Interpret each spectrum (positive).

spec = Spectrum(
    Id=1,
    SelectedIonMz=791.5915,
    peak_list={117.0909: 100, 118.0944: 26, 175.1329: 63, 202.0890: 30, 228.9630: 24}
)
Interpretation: [M+NH4]+ of C39H80O14; best candidate, uncertain: CC(O)COC(C)COC(C)COC(C)COC(C)COC(C)COC(C)COC(C)COC(C)COC(C)COC(C)COC(C)COC(C)CO. What was isolated is the M+1 isotope of that ion. The spectrum may be mixed. It comes off at 3.0 min. CE 23.

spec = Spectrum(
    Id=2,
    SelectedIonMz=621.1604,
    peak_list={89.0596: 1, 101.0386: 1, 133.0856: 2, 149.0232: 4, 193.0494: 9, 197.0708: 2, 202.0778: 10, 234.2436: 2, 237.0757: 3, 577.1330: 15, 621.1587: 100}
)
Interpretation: Formula candidates: C32H29O13+ 0.69. The first would be C32H28O13 as [M+H]+. Assuming C32H29O13+: assigned ions: 577.1330 C30H25O12+, 237.0757 C12H13O5+, 193.0494 C10H9O4+, 149.0232 C8H5O3+, 133.0856 C6H13O3+, 101.0386 C8H5+, 89.0596 C4H9O2+. It comes off at 3.1 min. CE 23.

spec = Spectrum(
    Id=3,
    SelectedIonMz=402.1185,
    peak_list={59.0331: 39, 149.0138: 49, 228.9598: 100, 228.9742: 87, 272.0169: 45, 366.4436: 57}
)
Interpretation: Ion formula probably C20H20NO8+. Another ion of the same compound would help confirm this. Much of the strong signal is not assigned to this ion. It comes off at 3.2 min. CE 23.

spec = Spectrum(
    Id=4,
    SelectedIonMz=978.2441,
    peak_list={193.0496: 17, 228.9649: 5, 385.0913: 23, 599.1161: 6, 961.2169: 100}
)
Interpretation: [M+NH4]+ of C50H40O20, probably O=C1OCCOC(=O)c2ccc(cc2)C(=O)OCCOC(=O)c2ccc(cc2)C(=O)OCCOC(=O)c2ccc(cc2)C(=O)OCCOC(=O)c2ccc(cc2)C(=O)OCCOC(=O)c2ccc1cc2. It comes off at 3.0 min. CE 23.
Possible structures for C50H40O20 [M+NH4]+ (probability): 0.79 O=C1OCCOC(=O)c2ccc(cc2)C(=O)OCCOC(=O)c2ccc(cc2)C(=O)OCCOC(=O)c2ccc(cc2)C(=O)OCCOC(=O)c2ccc(cc2)C(=O)OCCOC(=O)c2ccc1cc2; 0.21 none of these
Assigned peaks: 193.0496: C10H9O4+; 385.0913: C20H17O8+; 961.2169: C50H41O20+ loss of NH3

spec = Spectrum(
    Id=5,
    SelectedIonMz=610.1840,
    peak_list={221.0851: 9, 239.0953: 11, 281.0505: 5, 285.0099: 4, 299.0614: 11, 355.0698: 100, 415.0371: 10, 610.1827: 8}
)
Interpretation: Likely siloxane background ion. It comes off at 3.2 min. CE 23.

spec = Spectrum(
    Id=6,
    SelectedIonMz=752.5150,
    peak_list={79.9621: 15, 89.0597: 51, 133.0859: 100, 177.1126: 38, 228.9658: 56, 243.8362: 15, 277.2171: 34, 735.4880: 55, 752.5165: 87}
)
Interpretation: [M+NH4]+ of C38H70O13; a weak lead is CC(C)(C)CC(C)(C)c1ccc(OCCOCCOCCOCCOCCOCCOCCOCCOCCOCCOCCOCCO)cc1 or something close to it. It comes off at 3.0 min. CE 23.
Possible structures for C38H70O13 [M+NH4]+ (probability): 0.43 CC(C)(C)CC(C)(C)c1ccc(OCCOCCOCCOCCOCCOCCOCCOCCOCCOCCOCCOCCO)cc1; 0.32 CCCCCCCCc1ccc(OCCOCCOCCOCCOCCOCCOCCOCCOCCOCCOCCOCCO)cc1; 0.25 none of these
Assigned peaks: 89.0597: C4H9O2+; 133.0859: C6H13O3+; 177.1126: C8H17O4+; 735.4880: C38H71O13+ loss of NH3; 752.5165: C38H74NO13+ precursor

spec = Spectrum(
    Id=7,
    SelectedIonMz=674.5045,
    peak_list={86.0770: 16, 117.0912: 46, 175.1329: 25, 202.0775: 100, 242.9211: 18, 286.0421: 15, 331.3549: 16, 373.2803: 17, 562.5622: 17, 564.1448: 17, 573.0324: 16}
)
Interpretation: [M+NH4]+ of C33H68O12; best candidate, uncertain: PPG (11), CC(O)COC(C)COC(C)COC(C)COC(C)COC(C)COC(C)COC(C)COC(C)COC(C)COC(C)CO. Likely class: Organooxygen compounds. This scan alone may not settle the call. It comes off at 3.1 min. CE 23.
Possible structures for C33H68O12 [M+NH4]+ (probability): 0.66 PPG (11), CC(O)COC(C)COC(C)COC(C)COC(C)COC(C)COC(C)COC(C)COC(C)COC(C)COC(C)CO; 0.34 none of these
Assigned peaks: 117.0912: C6H13O2+; 175.1329: C9H19O3+; 202.0775: C16H10+•

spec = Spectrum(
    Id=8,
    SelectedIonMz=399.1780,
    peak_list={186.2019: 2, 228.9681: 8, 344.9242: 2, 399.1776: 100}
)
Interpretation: Ion formula probably C18H32KO7+. Another ion of the same compound would help confirm this. It comes off at 3.1 min. CE 23.

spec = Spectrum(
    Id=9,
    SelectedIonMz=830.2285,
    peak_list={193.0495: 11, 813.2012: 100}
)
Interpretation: [M+NH4]+ of C42H36O17; best candidate, uncertain: O=C1OCCOCCOC(=O)c2ccc(cc2)C(=O)OCCOC(=O)c2ccc(cc2)C(=O)OCCOC(=O)c2ccc(cc2)C(=O)OCCOC(=O)c2ccc1cc2. It comes off at 3.1 min. CE 23.
Possible structures for C42H36O17 [M+NH4]+ (probability): 0.54 O=C1OCCOCCOC(=O)c2ccc(cc2)C(=O)OCCOC(=O)c2ccc(cc2)C(=O)OCCOC(=O)c2ccc(cc2)C(=O)OCCOC(=O)c2ccc1cc2; 0.46 none of these
Assigned peaks: 193.0495: C10H9O4+; 813.2012: C42H37O17+ loss of NH3

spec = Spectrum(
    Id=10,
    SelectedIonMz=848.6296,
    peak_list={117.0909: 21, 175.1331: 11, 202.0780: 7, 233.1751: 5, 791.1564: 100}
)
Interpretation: Ion formula probably C42H90NO15+. Much of the strong signal is not assigned to this ion. It comes off at 3.1 min. CE 23.

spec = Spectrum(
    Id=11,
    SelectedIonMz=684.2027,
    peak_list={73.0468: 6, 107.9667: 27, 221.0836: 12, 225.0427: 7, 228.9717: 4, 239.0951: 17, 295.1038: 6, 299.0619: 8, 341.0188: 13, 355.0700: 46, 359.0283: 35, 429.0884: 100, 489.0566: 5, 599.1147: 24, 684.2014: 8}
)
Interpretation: Likely siloxane background ion. It comes off at 3.0 min. CE 23.

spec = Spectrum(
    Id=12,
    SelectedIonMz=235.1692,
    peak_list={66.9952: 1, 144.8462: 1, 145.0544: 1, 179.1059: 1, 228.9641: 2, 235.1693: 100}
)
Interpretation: Ion formula probably C15H23O2+. It comes off at 3.2 min. CE 23.

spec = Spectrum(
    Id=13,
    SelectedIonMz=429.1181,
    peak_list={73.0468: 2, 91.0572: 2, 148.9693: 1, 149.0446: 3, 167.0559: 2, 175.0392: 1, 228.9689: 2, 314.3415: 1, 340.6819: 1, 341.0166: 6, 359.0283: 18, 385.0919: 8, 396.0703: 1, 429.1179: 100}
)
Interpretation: Likely siloxane background ion. It comes off at 3.1 min. CE 23.

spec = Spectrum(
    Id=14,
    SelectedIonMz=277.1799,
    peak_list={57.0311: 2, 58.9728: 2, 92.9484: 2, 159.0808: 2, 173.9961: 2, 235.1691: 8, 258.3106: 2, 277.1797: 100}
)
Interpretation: Ion formula probably C17H25O3+. It comes off at 3.0 min. CE 23.

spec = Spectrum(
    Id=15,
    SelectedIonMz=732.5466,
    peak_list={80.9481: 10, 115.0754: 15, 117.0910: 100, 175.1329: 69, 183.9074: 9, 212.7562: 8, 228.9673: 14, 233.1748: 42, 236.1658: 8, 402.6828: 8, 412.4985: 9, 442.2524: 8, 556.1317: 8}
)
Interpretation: [M+NH4]+ of C36H74O13; best candidate, uncertain: PPG (12), CC(O)COC(C)COC(C)COC(C)COC(C)COC(C)COC(C)COC(C)COC(C)COC(C)COC(C)COC(C)CO. Likely class: Organooxygen compounds. It comes off at 3.0 min. CE 23.
Possible structures for C36H74O13 [M+NH4]+ (probability): 0.66 PPG (12), CC(O)COC(C)COC(C)COC(C)COC(C)COC(C)COC(C)COC(C)COC(C)COC(C)COC(C)COC(C)CO; 0.34 none of these
Assigned peaks: 115.0754: C6H11O2+; 117.0910: C6H13O2+; 175.1329: C9H19O3+; 233.1748: C12H25O4+

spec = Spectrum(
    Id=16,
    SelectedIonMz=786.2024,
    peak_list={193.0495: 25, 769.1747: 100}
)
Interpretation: [M+NH4]+ of C40H32O16, probably O=C1OCCOC(=O)c2ccc(cc2)C(=O)OCCOC(=O)c2ccc(cc2)C(=O)OCCOC(=O)c2ccc(cc2)C(=O)OCCOC(=O)c2ccc1cc2. It comes off at 3.1 min. CE 23.
Possible structures for C40H32O16 [M+NH4]+ (probability): 0.72 O=C1OCCOC(=O)c2ccc(cc2)C(=O)OCCOC(=O)c2ccc(cc2)C(=O)OCCOC(=O)c2ccc(cc2)C(=O)OCCOC(=O)c2ccc1cc2; 0.28 none of these
Assigned peaks: 193.0495: C10H9O4+; 769.1747: C40H33O16+ loss of NH3

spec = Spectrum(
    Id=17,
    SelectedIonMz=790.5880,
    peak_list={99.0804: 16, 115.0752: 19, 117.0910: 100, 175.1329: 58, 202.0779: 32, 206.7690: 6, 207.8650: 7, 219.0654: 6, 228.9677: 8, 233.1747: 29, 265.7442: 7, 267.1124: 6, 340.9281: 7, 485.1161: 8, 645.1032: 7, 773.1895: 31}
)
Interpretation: [M+NH4]+ of C39H80O14; best candidate, uncertain: CC(O)COC(C)COC(C)COC(C)COC(C)COC(C)COC(C)COC(C)COC(C)COC(C)COC(C)COC(C)COC(C)CO. The spectrum may be mixed. It comes off at 3.1 min. CE 23.
Possible structures for C39H80O14 [M+NH4]+ (probability): 0.66 CC(O)COC(C)COC(C)COC(C)COC(C)COC(C)COC(C)COC(C)COC(C)COC(C)COC(C)COC(C)COC(C)CO; 0.34 none of these
Assigned peaks: 99.0804: C6H11O+; 115.0752: C6H11O2+; 117.0910: C6H13O2+; 175.1329: C9H19O3+; 202.0779: C16H10+•; 219.0654: C12H11O4+; 233.1747: C12H25O4+

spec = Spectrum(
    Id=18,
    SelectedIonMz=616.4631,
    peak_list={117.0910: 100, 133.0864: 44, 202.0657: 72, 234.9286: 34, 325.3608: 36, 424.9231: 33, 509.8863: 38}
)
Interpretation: The ion is C30H66NO11+. This scan alone may not settle the call. It comes off at 3.1 min. CE 23.

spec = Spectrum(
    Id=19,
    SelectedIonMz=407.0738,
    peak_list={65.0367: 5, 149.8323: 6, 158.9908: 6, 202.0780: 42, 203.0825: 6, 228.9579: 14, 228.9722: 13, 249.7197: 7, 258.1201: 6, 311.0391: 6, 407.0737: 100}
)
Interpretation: Ion formula probably C20H16NaO8+. Another ion of the same compound would help confirm this. It comes off at 3.1 min. CE 23.

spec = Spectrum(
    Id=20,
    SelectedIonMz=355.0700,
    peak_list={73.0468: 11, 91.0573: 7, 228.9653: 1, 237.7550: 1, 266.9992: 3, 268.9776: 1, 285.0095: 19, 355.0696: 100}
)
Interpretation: Likely siloxane background ion. It comes off at 3.1 min. CE 23.

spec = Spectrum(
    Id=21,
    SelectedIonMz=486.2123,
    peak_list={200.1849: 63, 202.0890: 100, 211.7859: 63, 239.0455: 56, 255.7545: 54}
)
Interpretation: Ion formula probably C26H32NO8+. Another ion of the same compound would help confirm this. Much of the strong signal is not assigned to this ion. It comes off at 3.1 min. CE 23.

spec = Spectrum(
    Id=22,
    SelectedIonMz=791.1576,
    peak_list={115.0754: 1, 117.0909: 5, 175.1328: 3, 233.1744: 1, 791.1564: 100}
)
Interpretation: [M+Na]+ of C40H32O16; best candidate, uncertain: O=C1OCCOC(=O)c2ccc(cc2)C(=O)OCCOC(=O)c2ccc(cc2)C(=O)OCCOC(=O)c2ccc(cc2)C(=O)OCCOC(=O)c2ccc1cc2. Another ion of the same compound would help confirm this. It comes off at 3.1 min. CE 23.
Assigned peaks: 115.0754: C6H11O2+; 117.0909: C6H13O2+; 791.1564: C40H32NaO16+ precursor

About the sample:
Source: Homo sapiens
Mass spectrometer: Thermo Orbitrap Exploris 240
Study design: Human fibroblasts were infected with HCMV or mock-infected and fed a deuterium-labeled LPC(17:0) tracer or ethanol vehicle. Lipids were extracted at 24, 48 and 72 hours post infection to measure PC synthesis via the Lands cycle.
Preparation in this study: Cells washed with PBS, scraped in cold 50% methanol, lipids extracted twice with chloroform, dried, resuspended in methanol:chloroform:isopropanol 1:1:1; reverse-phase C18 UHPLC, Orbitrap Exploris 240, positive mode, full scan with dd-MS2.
Time: 72 hours post infection
Strain: HFF-hTERT fibroblasts
Material: cultured fibroblast cells
Treatment: mock infection
Title: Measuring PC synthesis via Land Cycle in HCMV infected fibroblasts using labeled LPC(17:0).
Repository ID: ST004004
